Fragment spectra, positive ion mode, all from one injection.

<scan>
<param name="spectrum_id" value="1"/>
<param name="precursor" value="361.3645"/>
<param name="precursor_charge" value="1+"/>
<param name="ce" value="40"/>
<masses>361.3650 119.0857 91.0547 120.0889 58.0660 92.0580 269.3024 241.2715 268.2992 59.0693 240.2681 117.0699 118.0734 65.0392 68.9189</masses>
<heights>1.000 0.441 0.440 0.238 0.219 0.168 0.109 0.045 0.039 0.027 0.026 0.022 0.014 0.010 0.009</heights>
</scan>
Likely Cetalkonium, CCCCCCCCCCCCCCCC[N+](C)(C)Cc1ccccc1 or a close isomer (C25H46N, [M]+). Likely class: Benzene and substituted derivatives. The selected precursor is its M+1 isotope peak. tR 1140 s.

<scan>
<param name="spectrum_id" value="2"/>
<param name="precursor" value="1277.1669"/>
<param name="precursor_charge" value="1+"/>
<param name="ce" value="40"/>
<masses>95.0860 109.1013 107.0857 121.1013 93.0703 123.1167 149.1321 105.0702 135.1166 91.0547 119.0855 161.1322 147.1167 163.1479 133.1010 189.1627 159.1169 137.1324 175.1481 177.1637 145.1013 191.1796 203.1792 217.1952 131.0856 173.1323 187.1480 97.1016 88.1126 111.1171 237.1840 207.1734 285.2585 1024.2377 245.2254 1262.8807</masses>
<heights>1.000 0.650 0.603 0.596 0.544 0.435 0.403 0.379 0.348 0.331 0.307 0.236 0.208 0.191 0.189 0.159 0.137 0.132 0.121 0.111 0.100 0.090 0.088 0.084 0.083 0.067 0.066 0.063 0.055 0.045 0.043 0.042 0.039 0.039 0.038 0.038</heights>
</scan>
Fragments with one fitting formula: 173.1323 C13H17+, 163.1479 C12H19+, 161.1322 C12H17+, 159.1169 C12H15+, 149.1321 C11H17+, 147.1167 C11H15+, 145.1013 C11H13+, 137.1324 C10H17+, 135.1166 C10H15+, 133.1010 C10H13+, 131.0856 C10H11+, 123.1167 C9H15+, 121.1013 C9H13+, 119.0855 C9H11+, 109.1013 C8H13+, 107.0857 C8H11+, 105.0702 C8H9+, 97.1016 C7H13+, 95.0860 C7H11+, 93.0703 C7H9+, 91.0547 C7H7+, 88.1126 C5H14N+. tR 1060 s.

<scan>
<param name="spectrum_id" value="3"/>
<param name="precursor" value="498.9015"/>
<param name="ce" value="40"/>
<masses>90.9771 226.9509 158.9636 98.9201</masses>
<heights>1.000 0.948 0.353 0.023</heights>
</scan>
Likely salt cluster ion: C7H3O10F6Na6+. tR 1143 s.

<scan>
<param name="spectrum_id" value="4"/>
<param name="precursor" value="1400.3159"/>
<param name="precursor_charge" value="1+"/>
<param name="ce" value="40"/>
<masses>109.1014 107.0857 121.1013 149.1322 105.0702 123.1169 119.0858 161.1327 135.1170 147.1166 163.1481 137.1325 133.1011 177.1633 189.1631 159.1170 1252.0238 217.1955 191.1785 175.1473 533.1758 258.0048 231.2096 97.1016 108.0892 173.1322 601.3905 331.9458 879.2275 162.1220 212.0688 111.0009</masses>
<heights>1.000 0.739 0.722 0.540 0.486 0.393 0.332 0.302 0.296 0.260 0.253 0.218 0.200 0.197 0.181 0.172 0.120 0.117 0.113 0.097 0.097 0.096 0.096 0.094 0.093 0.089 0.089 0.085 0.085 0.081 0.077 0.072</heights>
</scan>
Fragments with one fitting formula: 163.1481 C12H19+, 161.1327 C12H17+, 159.1170 C12H15+, 149.1322 C11H17+, 147.1166 C11H15+, 137.1325 C10H17+, 135.1170 C10H15+, 133.1011 C10H13+, 123.1169 C9H15+, 121.1013 C9H13+, 119.0858 C9H11+, 109.1014 C8H13+, 107.0857 C8H11+, 105.0702 C8H9+, 97.1016 C7H13+. tR 1087 s.

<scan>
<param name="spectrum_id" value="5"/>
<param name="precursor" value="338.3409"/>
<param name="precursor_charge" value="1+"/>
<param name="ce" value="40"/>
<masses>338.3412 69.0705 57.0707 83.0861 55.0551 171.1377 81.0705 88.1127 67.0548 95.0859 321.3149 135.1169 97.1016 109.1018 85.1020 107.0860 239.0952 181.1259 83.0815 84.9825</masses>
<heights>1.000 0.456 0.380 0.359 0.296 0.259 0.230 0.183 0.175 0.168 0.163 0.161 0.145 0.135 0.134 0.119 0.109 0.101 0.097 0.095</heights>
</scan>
Likely formula C22H43NO ([M+H]+, ion C22H44NO+). Likely class: Fatty Acyls. tR 1082 s.
Assigned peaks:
  55.0551 C4H7+
  57.0707 C4H9+
  67.0548 C5H7+
  69.0705 C5H9+
  81.0705 C6H9+
  83.0861 C6H11+
  85.1020 C6H13+
  88.1127 C5H14N+
  95.0859 C7H11+
  97.1016 C7H13+
  107.0860 C8H11+
  109.1018 C8H13+
  135.1169 C10H15+
  321.3149 C22H41O+ loss of NH3
  338.3412 C22H44NO+ precursor

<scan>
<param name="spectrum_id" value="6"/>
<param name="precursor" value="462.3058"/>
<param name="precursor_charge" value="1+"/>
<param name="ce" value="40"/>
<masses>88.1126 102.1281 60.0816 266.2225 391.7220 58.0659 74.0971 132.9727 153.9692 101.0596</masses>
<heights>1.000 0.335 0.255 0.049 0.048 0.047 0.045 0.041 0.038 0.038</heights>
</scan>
Fragments with one fitting formula: 102.1281 C6H16N+, 88.1126 C5H14N+, 60.0816 C3H10N+. tR 1130 s.

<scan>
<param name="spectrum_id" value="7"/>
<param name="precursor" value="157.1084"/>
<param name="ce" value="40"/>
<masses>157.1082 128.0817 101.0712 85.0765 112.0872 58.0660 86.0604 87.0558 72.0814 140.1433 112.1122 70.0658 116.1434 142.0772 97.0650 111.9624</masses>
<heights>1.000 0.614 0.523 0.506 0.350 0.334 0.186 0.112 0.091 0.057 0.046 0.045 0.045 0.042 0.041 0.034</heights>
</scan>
Likely formula C6H12N4O ([M+H]+, ion C6H13N4O+). tR 1144 s.
Assigned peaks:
  58.0660 C3H8N+ loss of C3H5N3O
  70.0658 C4H8N+ loss of C2H5N3O
  72.0814 C4H10N+ loss of C2H3N3O
  85.0765 C4H9N2+ loss of C2H4N2O
  86.0604 C4H8NO+ loss of C2H5N3
  87.0558 C3H7N2O+ loss of C3H6N2
  101.0712 C4H9N2O+ loss of C2H4N2
  112.0872 C5H10N3+ loss of CH3NO
  128.0817 C5H10N3O+ loss of CH3N
  157.1082 C6H13N4O+ precursor
Possible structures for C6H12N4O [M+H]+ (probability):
  1,3,5,7-tetrazatricyclo[3.3.1.13,7]decan-2-ol, OC1N2CN3CN(C2)CN1C3 (0.15)
  not listed (0.85)

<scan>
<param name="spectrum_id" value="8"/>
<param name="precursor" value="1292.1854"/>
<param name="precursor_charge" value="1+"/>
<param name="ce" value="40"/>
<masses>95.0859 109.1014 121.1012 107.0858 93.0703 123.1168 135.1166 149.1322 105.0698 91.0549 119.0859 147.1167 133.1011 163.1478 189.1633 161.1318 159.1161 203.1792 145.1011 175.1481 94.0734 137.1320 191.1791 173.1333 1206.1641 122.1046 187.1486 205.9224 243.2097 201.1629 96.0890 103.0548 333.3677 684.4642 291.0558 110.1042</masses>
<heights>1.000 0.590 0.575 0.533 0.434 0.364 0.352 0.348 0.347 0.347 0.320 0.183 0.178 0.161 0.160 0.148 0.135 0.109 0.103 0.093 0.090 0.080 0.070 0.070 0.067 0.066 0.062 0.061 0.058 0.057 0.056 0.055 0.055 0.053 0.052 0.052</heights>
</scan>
Fragments with one fitting formula: 173.1333 C13H17+, 163.1478 C12H19+, 149.1322 C11H17+, 147.1167 C11H15+, 145.1011 C11H13+, 135.1166 C10H15+, 133.1011 C10H13+, 123.1168 C9H15+, 121.1012 C9H13+, 119.0859 C9H11+, 109.1014 C8H13+, 107.0858 C8H11+, 105.0698 C8H9+, 103.0548 C8H7+, 95.0859 C7H11+, 93.0703 C7H9+, 91.0549 C7H7+. tR 1080 s.

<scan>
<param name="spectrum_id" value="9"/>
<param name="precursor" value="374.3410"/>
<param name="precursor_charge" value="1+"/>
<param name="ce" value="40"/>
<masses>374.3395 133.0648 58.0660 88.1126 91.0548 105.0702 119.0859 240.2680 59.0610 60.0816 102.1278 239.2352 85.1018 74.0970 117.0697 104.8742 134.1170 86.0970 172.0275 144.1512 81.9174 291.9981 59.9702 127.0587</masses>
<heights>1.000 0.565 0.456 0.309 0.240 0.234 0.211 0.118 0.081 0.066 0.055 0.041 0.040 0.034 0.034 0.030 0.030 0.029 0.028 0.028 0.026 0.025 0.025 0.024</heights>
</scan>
Formula candidates: C25H44NO+, score 0.89. Top candidate: [M+H]+ of C25H43NO. Under C25H44NO+: fragment formulas: 240.2680 C16H34N+, 133.0648 C9H9O+, 119.0859 C9H11+, 117.0697 C9H9+, 105.0702 C8H9+, 102.1278 C6H16N+, 91.0548 C7H7+, 88.1126 C5H14N+, 86.0970 C5H12N+, 85.1018 C6H13+, 74.0970 C4H12N+, 60.0816 C3H10N+, 58.0660 C3H8N+. tR 1139 s.

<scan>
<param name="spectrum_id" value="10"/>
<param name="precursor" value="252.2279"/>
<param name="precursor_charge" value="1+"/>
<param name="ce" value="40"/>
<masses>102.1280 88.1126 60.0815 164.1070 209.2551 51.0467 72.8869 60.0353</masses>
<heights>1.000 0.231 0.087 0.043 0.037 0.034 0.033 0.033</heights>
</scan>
Fragments with one fitting formula: 102.1280 C6H16N+, 88.1126 C5H14N+, 60.0815 C3H10N+. tR 1117 s.

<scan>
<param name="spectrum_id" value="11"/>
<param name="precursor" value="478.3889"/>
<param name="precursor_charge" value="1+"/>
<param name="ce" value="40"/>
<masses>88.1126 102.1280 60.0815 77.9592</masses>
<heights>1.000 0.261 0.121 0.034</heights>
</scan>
Tentative composition C29H52NO4+. Likely class: Steroids and steroid derivatives. The spectrum may be mixed. tR 1076 s.
Assigned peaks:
  60.0815 C3H10N+
  88.1126 C5H14N+
  102.1280 C6H16N+

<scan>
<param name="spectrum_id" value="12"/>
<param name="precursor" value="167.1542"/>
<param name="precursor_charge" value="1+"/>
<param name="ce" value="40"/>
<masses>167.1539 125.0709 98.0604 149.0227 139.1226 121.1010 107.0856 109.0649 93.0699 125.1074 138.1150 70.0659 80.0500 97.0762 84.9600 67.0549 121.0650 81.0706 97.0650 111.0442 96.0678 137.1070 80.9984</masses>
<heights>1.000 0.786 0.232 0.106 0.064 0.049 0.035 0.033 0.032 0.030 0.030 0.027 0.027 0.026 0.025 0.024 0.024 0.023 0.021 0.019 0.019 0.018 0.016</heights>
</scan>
Tentative composition C10H19N2+. The spectrum may be mixed. tR 1080 s.

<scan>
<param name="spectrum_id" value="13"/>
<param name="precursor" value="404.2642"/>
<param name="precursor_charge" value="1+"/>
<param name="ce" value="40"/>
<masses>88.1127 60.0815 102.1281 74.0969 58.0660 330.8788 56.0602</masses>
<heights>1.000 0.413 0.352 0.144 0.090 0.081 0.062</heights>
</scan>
Fragments with one fitting formula: 102.1281 C6H16N+, 88.1127 C5H14N+, 74.0969 C4H12N+, 60.0815 C3H10N+, 58.0660 C3H8N+. Formula candidates: C20H38NO7+, score 0.89. tR 1092 s.

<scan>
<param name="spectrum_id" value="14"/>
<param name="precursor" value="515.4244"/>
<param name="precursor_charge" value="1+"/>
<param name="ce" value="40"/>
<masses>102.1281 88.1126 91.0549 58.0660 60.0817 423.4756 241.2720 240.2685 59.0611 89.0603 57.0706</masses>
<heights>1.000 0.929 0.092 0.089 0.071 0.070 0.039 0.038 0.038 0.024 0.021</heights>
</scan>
Fragments with one fitting formula: 102.1281 C6H16N+, 91.0549 C7H7+, 88.1126 C5H14N+, 60.0817 C3H10N+, 58.0660 C3H8N+. Formula candidates: C29H59N2O3S+, score 0.28. tR 1126 s.

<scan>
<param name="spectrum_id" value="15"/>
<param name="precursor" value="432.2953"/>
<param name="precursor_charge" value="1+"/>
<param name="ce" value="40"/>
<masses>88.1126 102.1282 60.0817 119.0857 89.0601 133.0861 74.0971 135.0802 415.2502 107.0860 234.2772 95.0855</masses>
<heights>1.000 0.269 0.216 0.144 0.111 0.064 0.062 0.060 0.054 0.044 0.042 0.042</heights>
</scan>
Formula candidates: C22H42NO7+, score 0.83. Under C22H42NO7+: main product ions: 135.0802 C9H11O+, 133.0861 C6H13O3+, 119.0857 C9H11+, 107.0860 C8H11+, 102.1282 C6H16N+, 95.0855 C7H11+, 89.0601 C4H9O2+, 88.1126 C5H14N+, 74.0971 C4H12N+, 60.0817 C3H10N+. The spectrum may be mixed. tR 1101 s.

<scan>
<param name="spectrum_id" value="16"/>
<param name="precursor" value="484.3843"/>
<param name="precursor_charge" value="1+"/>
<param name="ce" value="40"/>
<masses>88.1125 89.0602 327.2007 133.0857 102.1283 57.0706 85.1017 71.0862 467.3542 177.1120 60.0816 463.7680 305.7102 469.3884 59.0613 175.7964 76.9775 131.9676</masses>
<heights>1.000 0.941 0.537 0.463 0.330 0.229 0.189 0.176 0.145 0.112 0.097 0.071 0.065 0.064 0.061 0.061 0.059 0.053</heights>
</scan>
Tentative composition C24H54NO8+. Likely class: Organooxygen compounds. tR 1131 s.
Assigned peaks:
  57.0706 C4H9+
  71.0862 C5H11+
  85.1017 C6H13+
  89.0602 C4H9O2+
  133.0857 C6H13O3+
  177.1120 C8H17O4+
  327.2007 C14H31O8+

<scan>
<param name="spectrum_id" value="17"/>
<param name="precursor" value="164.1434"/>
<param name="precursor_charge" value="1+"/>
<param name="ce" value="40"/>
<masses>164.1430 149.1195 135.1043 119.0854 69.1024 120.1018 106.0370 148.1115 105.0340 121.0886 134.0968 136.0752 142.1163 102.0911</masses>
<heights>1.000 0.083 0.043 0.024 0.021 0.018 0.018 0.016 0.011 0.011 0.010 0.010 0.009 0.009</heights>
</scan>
Tentative composition C11H18N+. Another ion of the same compound would help confirm this. tR 1180 s.
Assigned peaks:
  119.0854 C9H11+ loss of C2H7N
  121.0886 C8H11N+•
  134.0968 C9H12N+ loss of C2H6
  135.1043 C9H13N+•
  149.1195 C10H15N+•
  164.1430 C11H18N+ precursor

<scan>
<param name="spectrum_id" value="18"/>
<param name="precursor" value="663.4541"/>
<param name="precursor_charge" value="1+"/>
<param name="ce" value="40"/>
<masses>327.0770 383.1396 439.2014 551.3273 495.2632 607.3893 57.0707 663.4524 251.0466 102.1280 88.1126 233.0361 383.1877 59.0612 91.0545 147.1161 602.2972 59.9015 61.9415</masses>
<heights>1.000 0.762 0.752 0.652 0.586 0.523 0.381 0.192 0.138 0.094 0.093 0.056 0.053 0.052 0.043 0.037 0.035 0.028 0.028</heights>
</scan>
Tentative composition C42H64O4P+. The call may need more than this one scan. tR 1109 s.
Assigned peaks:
  57.0707 C4H9+
  91.0545 C7H7+
  233.0361 C12H10O3P+
  251.0466 C12H12O4P+
  383.1396 C22H24O4P+
  551.3273 C34H48O4P+
  607.3893 C38H56O4P+ loss of C4H8
  663.4524 C42H64O4P+ precursor
Possible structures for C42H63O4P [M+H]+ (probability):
  Tris(2,4-di-tert-butylphenyl)phosphate, CC(C)(C)c1ccc(OP(=O)(Oc2ccc(C(C)(C)C)cc2C(C)(C)C)Oc2ccc(C(C)(C)C)cc2C(C)(C)C)c(C(C)(C)C)c1 (0.28)
  not listed (0.72)

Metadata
Source: Mus musculus
Instrument: Thermo Q Exactive Plus Orbitrap
Material: heart
Genotype: Fgf21 floxed control (wild type)
Time: 3 days post-surgery
Method: positive ion mode, reversed phase C18
Treatment: sham surgery (control)
Run details: surgery: Sham
Title: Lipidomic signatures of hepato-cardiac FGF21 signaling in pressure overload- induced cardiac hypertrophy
